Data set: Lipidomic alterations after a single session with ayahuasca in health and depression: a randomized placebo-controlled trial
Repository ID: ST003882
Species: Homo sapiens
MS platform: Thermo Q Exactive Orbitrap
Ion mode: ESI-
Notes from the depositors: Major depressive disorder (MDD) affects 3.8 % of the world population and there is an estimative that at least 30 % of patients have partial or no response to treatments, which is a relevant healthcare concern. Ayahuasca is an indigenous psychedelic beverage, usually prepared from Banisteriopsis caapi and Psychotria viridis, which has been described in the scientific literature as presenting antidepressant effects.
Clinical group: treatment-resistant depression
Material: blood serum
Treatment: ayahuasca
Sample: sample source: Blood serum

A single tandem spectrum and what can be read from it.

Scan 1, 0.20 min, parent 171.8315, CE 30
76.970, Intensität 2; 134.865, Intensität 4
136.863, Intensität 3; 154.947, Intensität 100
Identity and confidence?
Reads as inorganic or metal-containing ion. The spectrum may be mixed.
